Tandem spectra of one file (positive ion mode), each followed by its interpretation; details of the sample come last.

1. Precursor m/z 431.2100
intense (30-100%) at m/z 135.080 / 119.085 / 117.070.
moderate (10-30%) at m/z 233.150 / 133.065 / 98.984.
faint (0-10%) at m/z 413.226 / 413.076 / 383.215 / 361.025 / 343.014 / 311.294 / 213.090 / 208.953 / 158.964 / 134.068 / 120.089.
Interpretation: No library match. Formula: undetermined. By mass alone: 119.085 C9H11+, 117.070 C9H9+. Retention time: 530 s.

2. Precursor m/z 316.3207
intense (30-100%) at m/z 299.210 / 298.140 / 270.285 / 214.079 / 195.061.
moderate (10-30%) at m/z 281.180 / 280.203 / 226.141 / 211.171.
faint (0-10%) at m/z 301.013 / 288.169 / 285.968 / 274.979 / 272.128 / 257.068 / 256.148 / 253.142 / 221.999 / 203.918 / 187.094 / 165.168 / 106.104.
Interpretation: Best ion formula, uncertain: C19H42NO2+. Much of the strong signal is not assigned to this ion. Retention time: 470 s.

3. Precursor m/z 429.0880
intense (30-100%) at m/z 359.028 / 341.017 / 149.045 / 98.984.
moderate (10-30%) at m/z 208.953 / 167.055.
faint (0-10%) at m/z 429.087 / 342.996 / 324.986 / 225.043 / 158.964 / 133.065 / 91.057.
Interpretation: Likely siloxane background ion. Retention time: 357 s.

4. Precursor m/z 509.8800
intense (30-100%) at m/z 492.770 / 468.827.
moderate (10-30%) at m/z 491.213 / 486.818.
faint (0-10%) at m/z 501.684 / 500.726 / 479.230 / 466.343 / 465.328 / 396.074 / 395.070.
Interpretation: Likely inorganic or metal-containing ion. A better scan would help confirm this. Retention time: 387 s.

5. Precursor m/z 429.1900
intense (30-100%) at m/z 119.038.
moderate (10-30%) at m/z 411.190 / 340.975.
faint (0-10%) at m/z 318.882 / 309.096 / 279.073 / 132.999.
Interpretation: Best ion formula, uncertain: C24H29O7+. Another ion of the same compound would help confirm this. Much of the strong signal is not assigned to this ion. Retention time: 513 s.

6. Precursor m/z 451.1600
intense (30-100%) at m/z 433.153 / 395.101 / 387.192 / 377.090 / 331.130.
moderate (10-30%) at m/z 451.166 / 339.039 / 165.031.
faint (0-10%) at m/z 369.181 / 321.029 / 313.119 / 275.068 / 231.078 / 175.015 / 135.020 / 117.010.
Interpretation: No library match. Candidate ion formulas, none certain: C21H28N2O7P+ 0.32. Retention time: 517 s.

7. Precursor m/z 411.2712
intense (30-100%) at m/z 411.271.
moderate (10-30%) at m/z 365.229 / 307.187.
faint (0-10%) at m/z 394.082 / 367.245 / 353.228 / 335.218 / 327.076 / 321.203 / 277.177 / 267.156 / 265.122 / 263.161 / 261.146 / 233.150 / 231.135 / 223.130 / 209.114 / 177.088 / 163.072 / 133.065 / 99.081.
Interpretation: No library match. Formula: undetermined. Neutral losses: C2H6O to 365.229. By mass alone: 99.081 C6H11O+. Retention time: 448 s.

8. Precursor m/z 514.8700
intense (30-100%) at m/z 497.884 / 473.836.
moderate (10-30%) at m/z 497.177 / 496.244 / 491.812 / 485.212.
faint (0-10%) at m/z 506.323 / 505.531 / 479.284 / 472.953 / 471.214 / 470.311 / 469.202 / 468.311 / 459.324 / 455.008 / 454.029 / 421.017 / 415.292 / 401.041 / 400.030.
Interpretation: Likely inorganic or metal-containing ion. A better scan would help confirm this. Retention time: 405 s.

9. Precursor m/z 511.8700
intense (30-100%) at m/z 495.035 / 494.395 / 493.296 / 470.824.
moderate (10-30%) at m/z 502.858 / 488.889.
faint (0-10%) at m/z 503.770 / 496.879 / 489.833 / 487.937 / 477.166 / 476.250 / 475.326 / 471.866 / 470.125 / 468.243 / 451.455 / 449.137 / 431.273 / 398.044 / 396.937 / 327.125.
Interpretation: Likely inorganic or metal-containing ion. A better scan would help confirm this. Retention time: 377 s.

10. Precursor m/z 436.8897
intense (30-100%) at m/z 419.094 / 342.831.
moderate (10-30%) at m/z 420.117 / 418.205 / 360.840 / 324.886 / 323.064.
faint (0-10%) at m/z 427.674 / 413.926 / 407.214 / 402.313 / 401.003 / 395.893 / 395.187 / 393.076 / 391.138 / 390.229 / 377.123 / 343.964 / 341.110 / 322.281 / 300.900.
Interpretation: Likely inorganic or metal-containing ion. A better scan would help confirm this. Retention time: 385 s.

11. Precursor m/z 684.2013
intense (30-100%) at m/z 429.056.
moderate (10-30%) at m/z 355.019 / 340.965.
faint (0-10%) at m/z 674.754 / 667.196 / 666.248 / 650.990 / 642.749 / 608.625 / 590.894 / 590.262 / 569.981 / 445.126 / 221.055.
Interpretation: Likely siloxane background ion. A better scan would help confirm this. Retention time: 338 s.

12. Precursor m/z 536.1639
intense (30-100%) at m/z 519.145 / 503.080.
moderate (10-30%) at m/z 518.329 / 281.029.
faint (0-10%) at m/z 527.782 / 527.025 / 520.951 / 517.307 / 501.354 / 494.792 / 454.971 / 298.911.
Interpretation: Likely siloxane background ion. A better scan would help confirm this. Retention time: 511 s.

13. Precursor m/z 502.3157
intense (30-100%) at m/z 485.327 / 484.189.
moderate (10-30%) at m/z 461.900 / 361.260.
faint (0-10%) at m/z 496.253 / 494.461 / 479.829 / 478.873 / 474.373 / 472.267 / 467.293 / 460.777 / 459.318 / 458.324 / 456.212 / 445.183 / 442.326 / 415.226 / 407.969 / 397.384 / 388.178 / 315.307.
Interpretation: Best ion formula, uncertain: C29H44NO6+. A better scan would help confirm this. Much of the strong signal is not assigned to this ion. Retention time: 448 s.

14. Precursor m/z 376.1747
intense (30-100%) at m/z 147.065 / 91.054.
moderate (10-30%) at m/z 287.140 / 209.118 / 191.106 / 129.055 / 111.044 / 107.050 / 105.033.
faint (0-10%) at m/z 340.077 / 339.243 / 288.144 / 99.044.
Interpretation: Ion C20H26NO6+, likely [M+NH4]+ of C20H22O6; structure open. Retention time: 485 s.
Peak assignments: 209.118 C12H17O3+; 191.106 C12H15O2+; 147.065 C6H11O4+; 129.055 C6H9O3+; 111.044 C6H7O2+; 107.050 C7H7O+; 105.033 C7H5O+; 99.044 C5H7O2+; 91.054 C7H7+
Candidates for C20H22O6 [M+NH4]+, with the chance of each: 13% OCC(O)C1OC(c2ccccc2)OC2COC(c3ccccc3)OC21; 8% OC1COC(c2ccccc2)OC1C(O)C1COC(c2ccccc2)O1; 8% OCC1OC(c2ccccc2)OC2C(CO)OC(c3ccccc3)OC12; 7% OC(C1COC(c2ccccc2)O1)C(O)C1COC(c2ccccc2)O1; 5% OC1COC(c2ccccc2)OC(C2COC(c3ccccc3)O2)C1O; 59% not listed

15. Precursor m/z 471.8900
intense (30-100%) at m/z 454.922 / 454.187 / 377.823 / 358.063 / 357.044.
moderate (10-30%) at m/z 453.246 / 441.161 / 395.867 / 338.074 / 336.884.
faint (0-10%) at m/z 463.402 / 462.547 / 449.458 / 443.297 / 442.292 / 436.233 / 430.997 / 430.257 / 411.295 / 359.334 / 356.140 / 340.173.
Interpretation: Likely inorganic or metal-containing ion. A better scan would help confirm this. Retention time: 393 s.

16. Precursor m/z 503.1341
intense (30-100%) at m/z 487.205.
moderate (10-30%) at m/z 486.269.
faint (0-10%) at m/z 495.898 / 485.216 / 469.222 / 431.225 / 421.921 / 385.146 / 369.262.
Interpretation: Best ion formula, uncertain: C29H19N4O5+. A better scan would help confirm this. Much of the strong signal is not assigned to this ion. Retention time: 494 s.

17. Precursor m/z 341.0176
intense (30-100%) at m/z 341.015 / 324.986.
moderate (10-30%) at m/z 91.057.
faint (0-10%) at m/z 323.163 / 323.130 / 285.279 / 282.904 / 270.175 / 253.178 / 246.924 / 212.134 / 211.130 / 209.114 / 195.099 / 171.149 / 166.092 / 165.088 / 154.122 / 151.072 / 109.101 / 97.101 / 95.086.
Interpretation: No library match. Formula: undetermined. By mass alone: 109.101 C8H13+, 95.086 C7H11+. Retention time: 434 s.

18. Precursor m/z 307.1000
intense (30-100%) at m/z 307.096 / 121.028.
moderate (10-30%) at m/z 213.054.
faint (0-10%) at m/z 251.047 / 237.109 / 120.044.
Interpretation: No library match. Candidate ion formulas, none certain: C16H19O4S+ 0.11. Retention time: 514 s.

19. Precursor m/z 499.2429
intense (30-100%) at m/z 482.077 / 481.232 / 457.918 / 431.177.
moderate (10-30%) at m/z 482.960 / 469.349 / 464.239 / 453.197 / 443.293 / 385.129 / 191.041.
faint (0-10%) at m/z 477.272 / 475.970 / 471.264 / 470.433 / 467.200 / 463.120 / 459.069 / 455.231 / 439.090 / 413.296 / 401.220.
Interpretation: Best ion formula, uncertain: C27H35N2O7+. Retention time: 461 s.

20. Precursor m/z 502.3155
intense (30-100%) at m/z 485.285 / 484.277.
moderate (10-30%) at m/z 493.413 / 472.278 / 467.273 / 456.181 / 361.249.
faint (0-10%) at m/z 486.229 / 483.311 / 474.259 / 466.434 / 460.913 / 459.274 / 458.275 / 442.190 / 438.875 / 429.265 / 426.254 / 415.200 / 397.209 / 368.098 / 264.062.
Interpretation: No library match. Candidate ion formulas, none certain: C22H49NO9P+ 0.14; C27H45NNaO6+ 0.08. Retention time: 516 s.

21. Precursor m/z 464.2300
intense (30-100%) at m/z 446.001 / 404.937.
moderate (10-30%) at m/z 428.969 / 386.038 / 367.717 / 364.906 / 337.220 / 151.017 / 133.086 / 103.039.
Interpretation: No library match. Formula: undetermined. By mass alone: 133.086 C6H13O3+, 103.039 C4H7O3+. Possible markers: 133.086 (polyethylene glycol unit). Retention time: 462 s.

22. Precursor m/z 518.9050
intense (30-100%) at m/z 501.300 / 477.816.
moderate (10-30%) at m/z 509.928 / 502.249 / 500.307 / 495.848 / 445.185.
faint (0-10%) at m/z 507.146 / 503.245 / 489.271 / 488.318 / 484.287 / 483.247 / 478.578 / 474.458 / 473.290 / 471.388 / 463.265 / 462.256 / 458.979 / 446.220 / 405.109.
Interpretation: Likely inorganic or metal-containing ion. A better scan would help confirm this. Retention time: 451 s.

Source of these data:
Source: Homo sapiens
MS platform: LTQ Orbitrap Velos
Preparation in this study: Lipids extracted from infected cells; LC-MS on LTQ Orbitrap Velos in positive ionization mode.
Strain: 2B4
Method: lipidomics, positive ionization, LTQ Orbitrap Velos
Treatment: icSARS-CoV delta ORF6 mutant infection
Dose: MOI 5
Material: cells
Time: 60 h post-infection
Study: Lipidomics charactarization of SARS infected 2B4 cells positive ionization
MassIVE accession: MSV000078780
